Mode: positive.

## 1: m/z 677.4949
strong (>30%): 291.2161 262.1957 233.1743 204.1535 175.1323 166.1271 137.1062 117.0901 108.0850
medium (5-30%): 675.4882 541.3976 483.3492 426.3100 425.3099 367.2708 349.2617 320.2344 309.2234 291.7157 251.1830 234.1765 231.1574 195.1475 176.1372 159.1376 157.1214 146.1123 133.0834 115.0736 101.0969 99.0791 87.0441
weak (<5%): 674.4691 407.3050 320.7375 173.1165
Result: Small ions: 159.1376 C9H19O2+, 87.0441 C4H7O2+. It comes off at 471 s.

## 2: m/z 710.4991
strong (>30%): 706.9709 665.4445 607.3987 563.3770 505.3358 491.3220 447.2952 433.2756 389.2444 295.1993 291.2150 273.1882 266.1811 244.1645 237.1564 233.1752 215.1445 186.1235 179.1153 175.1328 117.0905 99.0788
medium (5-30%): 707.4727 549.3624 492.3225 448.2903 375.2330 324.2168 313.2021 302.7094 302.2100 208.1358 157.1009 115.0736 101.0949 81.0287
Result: Small ions: 157.1009 C12H13+. It comes off at 466 s.

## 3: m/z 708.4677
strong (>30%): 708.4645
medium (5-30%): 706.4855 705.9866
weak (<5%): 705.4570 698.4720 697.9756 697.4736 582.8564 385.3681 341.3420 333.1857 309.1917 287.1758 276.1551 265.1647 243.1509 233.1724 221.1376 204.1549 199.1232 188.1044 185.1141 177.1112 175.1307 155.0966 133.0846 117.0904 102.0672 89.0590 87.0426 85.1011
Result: Small ions: 89.0590 C4H9O2+, 85.1011 C6H13+. Possible markers: 89.0590 (polyethylene glycol unit). It comes off at 474 s.

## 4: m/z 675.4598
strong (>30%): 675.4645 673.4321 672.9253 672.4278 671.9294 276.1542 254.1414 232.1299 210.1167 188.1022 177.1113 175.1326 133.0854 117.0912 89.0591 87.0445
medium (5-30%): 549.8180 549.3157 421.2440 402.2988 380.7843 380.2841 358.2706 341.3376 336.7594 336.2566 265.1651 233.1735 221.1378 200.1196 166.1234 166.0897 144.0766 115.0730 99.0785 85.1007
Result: Small ions: 144.0766 C5H10N3O2+, 117.0912 C6H13O2+, 89.0591 C4H9O2+, 87.0445 C4H7O2+, 85.1007 C6H13+. Possible markers: 89.0591 (polyethylene glycol unit). It comes off at 477 s.

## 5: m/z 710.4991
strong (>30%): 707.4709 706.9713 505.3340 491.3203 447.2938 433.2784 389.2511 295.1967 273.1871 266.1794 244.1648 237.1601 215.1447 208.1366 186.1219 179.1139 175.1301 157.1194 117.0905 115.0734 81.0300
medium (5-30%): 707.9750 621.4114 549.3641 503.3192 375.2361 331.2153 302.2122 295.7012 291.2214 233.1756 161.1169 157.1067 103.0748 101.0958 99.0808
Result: Small ions: 161.1169 C8H17O3+, 101.0958 C6H13O+, 99.0808 C6H11O+. It comes off at 465 s.

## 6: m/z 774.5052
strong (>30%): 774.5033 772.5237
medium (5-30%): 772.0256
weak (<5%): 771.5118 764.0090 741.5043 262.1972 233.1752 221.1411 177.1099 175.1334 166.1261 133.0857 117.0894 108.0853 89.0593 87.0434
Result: Small ions: 133.0857 C6H13O3+, 89.0593 C4H9O2+. It comes off at 473 s.

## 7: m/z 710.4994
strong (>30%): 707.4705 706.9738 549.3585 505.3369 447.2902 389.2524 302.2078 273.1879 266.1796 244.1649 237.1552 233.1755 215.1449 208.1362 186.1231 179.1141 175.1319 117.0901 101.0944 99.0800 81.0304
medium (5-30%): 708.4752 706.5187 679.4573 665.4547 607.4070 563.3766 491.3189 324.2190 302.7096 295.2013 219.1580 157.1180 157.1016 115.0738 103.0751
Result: Precursor loses CH5N to 679.4573. Small ions: 157.1016 C12H13+, 103.0751 C5H11O2+. It comes off at 465 s.

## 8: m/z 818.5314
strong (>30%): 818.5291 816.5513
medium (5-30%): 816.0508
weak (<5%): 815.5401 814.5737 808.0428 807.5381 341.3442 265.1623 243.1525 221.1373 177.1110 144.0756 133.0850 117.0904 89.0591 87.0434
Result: Best ion formula, uncertain: C46H77NO9P+. This scan alone may not settle the call. It comes off at 469 s.

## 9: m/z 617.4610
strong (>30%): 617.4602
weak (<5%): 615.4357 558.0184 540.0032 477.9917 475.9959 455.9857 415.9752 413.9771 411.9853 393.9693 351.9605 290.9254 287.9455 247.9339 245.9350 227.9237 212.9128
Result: Best ion formula, uncertain: C32H66NaO9+. This ion alone may not settle the call. It comes off at 460 s.

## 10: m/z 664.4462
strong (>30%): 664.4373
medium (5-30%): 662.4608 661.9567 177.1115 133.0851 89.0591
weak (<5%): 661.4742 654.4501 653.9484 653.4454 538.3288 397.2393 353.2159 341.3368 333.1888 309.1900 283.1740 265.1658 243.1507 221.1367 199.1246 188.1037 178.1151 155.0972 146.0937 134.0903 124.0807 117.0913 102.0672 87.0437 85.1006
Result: Small ions: 117.0913 C6H13O2+, 89.0591 C4H9O2+, 87.0437 C4H7O2+, 85.1006 C6H13+. Possible markers: 89.0591 (polyethylene glycol unit). It comes off at 476 s.

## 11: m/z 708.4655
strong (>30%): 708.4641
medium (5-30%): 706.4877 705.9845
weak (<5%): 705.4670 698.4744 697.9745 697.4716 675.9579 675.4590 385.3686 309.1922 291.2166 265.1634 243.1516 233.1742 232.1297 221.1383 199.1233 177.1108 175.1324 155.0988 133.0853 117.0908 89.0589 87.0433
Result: Small ions: 117.0908 C6H13O2+, 89.0589 C4H9O2+, 87.0433 C4H7O2+. Possible markers: 89.0589 (polyethylene glycol unit). It comes off at 475 s.

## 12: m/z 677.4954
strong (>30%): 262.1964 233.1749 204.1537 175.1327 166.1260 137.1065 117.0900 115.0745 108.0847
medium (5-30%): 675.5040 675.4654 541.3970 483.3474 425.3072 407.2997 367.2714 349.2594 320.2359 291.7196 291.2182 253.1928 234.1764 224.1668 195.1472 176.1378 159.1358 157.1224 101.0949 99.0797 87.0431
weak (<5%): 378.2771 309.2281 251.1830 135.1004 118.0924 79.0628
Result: Small ions: 157.1224 C9H17O2+, 137.1065 C8H13N2+. It comes off at 470 s.

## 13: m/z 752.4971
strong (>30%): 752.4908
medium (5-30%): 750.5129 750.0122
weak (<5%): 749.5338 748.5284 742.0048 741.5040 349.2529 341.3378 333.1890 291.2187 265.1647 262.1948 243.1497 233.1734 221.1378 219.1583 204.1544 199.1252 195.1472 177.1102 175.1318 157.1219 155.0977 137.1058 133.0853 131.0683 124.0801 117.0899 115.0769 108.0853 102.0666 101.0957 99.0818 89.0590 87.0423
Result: Small ions: 101.0957 C6H13O+, 89.0590 C4H9O2+. Possible markers: 89.0590 (polyethylene glycol unit). It comes off at 471 s.

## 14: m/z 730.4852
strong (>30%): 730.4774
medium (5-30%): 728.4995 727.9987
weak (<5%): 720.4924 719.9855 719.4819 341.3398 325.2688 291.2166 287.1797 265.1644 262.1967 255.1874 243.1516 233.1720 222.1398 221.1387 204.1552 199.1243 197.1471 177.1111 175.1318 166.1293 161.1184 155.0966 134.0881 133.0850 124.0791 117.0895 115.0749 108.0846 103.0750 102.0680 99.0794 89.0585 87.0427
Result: Not annotated. It comes off at 472 s.

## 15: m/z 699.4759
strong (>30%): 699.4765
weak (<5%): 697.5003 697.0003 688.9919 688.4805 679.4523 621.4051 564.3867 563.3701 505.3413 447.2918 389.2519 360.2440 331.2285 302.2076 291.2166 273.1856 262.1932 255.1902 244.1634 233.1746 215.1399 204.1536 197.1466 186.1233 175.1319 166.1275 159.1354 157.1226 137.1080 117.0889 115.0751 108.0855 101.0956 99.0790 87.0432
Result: Small ions: 157.1226 C9H17O2+, 115.0751 C6H11O2+, 87.0432 C4H7O2+. It comes off at 470 s.

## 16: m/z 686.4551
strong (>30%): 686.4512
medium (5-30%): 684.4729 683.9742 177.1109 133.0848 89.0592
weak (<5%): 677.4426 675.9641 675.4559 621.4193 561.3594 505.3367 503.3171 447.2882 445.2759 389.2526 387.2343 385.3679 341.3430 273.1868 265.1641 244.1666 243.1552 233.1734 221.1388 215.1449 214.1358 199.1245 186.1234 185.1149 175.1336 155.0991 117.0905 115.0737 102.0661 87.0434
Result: Small ions: 102.0661 C3H8N3O+, 89.0592 C4H9O2+, 87.0434 C4H7O2+. Possible markers: 89.0592 (polyethylene glycol unit). It comes off at 475 s.
